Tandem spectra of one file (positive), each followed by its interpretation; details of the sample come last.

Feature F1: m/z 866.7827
* 549.488 -> 53 C35H65O4+
* 551.504 -> 63 C35H67O4+
* 567.493 -> 16
* 575.504 -> 76
* 577.516 -> 100 C37H69O4+
* 579.528 -> 12
* 592.503 -> 11 C37H68O5+•
* 593.509 -> 19
* 831.739 -> 27 C53H99O6+ (loss of H2O + NH3)
* 849.751 -> 21 C53H101O7+ (loss of NH3)
Annotation: Likely formula C53H100O7 ([M+NH4]+, ion C53H104NO7+). Estimated probability 0.95. RT = 562 s

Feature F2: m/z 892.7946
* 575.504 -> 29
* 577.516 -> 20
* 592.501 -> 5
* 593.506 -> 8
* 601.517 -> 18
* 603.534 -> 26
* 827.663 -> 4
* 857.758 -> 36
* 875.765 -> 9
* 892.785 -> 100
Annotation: Mass differences fit NH3 to 875.765, H2O + NH3 to 857.758. RT = 565 s

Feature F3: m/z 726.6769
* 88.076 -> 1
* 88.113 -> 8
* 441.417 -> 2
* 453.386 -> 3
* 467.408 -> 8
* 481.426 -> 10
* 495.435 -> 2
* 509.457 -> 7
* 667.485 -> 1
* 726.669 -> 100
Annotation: Low-mass fragments fit 88.113 C5H14N+, 88.076 C4H10NO+. RT = 566 s

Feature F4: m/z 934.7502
* 88.113 -> 2
* 339.288 -> 2 C21H39O3+
* 613.484 -> 3 C39H65O5+
* 615.496 -> 2 C39H67O5+
* 623.501 -> 22 C41H67O4+
* 625.521 -> 14 C41H69O4+
* 647.499 -> 2
* 770.636 -> 2
* 917.726 -> 9 C59H97O7+ (loss of NH3)
* 934.756 -> 100 C59H100NO7+ precursor
Annotation: Likely formula C59H96O7 ([M+NH4]+, ion C59H100NO7+). Likely class: Glycerolipids. Estimated probability 0.89. RT = 570 s

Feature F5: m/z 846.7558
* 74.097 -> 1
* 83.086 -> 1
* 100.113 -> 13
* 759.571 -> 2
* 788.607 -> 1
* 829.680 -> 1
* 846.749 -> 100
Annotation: Low-mass fragments fit 100.113 C6H14N+, 83.086 C6H11+. RT = 571 s

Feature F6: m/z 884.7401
* 549.488 -> 3 C35H65O4+
* 573.488 -> 22 C37H65O4+
* 575.504 -> 33 C37H67O4+
* 577.518 -> 5 C37H69O4+
* 599.503 -> 2 C39H67O4+
* 611.469 -> 2 C39H63O5+
* 625.517 -> 2 C41H69O4+
* 849.696 -> 2 C55H93O6+ (loss of H2O + NH3)
* 867.707 -> 13 C55H95O7+ (loss of NH3)
* 884.741 -> 100 C55H98NO7+ precursor
Annotation: Tentative composition C55H98NO7+. RT = 571 s

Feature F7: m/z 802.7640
* 184.073 -> 8
* 264.268 -> 17 C18H34N+
* 481.426 -> 7 C30H57O4+
* 502.500 -> 14 C34H64NO+
* 503.410 -> 8
* 505.426 -> 9 C32H57O4+
* 545.458 -> 6
* 547.472 -> 13 C35H63O4+
* 601.519 -> 24
* 784.756 -> 100 C52H98NO3+ (loss of H2O)
Annotation: Tentatively CCCCCCCCC=CCCCCCCCC(=O)OCC(NC(=O)CCCCCCCCCCCCCCC)C(O)C=CCCCCCCCCCCCCC or a related isomer (C52H99NO4, [M+H]+). Estimated probability 0.51. RT = 574 s.
Structure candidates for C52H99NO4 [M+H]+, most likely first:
CCCCCCCCC=CCCCCCCCC(=O)OCC(NC(=O)CCCCCCCCCCCCCCC)C(O)C=CCCCCCCCCCCCCC: 0.51
CCCCCCCCC=CCCCCCCCC(=O)NC(COC(=O)CCCCCCCCCCCCCCC)C(O)C=CCCCCCCCCCCCCC: 0.16
something else: 0.33

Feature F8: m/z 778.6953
* 221.047 -> 5
* 473.327 -> 7
* 479.410 -> 10 C30H55O4+
* 481.424 -> 13 C30H57O4+
* 505.423 -> 8 C32H57O4+
* 519.441 -> 6 C33H59O4+
* 521.457 -> 8 C33H61O4+
* 577.517 -> 6 C37H69O4+
* 743.622 -> 23
* 778.687 -> 100 C48H92NO6+ precursor
Annotation: Ion formula C48H92NO6+; adduct and structure open. Likely class: Glycerolipids. Estimated probability 1.00. RT = 581 s

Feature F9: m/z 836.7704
* 88.076 -> 2
* 88.114 -> 29
* 523.472 -> 2 C33H63O4+
* 549.487 -> 9 C35H65O4+
* 551.504 -> 2 C35H67O4+
* 575.504 -> 2
* 577.518 -> 21 C37H69O4+
* 605.544 -> 1
* 819.696 -> 1
* 836.759 -> 100
Annotation: Ion formula C52H102NO6+; adduct and structure open. Estimated probability 0.99. RT = 584 s

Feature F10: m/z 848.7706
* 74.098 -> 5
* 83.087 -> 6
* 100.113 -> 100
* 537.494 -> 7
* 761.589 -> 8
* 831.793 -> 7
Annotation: Tentative composition C53H102NO6+. A better scan would help confirm this. Estimated probability 0.71. RT = 585 s

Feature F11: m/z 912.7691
* 88.114 -> 4
* 575.504 -> 3 C37H67O4+
* 577.518 -> 11 C37H69O4+
* 599.505 -> 3 C39H67O4+
* 601.520 -> 38 C39H69O4+
* 603.536 -> 40 C39H71O4+
* 613.482 -> 4 C39H65O5+
* 625.518 -> 7 C41H69O4+
* 895.738 -> 16 C57H99O7+ (loss of NH3)
* 912.769 -> 100 C57H102NO7+ precursor
Annotation: Tentative composition C57H102NO7+. RT = 587 s

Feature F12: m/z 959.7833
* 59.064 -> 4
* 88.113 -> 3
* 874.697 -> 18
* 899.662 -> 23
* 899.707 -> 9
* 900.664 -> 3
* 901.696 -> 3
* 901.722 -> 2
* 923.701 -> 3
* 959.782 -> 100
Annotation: Ion formula C61H103N2O6+; adduct and structure open. This ion alone may not settle the call. RT = 590 s

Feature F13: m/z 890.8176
* 88.076 -> 2
* 88.114 -> 28
* 575.503 -> 9 C37H67O4+
* 577.519 -> 13 C37H69O4+
* 591.498 -> 1 C37H67O5+
* 603.535 -> 18 C39H71O4+
* 617.513 -> 1
* 873.749 -> 2
* 887.958 -> 1
* 890.805 -> 100
Annotation: Ion formula C56H108NO6+; adduct and structure open. Estimated probability 1.00. RT = 602 s

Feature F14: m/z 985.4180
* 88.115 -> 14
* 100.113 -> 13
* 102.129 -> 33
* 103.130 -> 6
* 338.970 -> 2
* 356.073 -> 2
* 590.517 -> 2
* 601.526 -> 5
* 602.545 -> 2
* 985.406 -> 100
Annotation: Low-mass fragments fit 102.129 C6H16N+, 100.113 C6H14N+. RT = 626 s

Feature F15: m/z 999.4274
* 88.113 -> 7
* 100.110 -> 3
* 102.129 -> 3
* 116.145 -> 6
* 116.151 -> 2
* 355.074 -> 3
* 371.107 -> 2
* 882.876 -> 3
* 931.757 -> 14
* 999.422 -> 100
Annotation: Low-mass fragments fit 102.129 C6H16N+, 88.113 C5H14N+. RT = 626 s

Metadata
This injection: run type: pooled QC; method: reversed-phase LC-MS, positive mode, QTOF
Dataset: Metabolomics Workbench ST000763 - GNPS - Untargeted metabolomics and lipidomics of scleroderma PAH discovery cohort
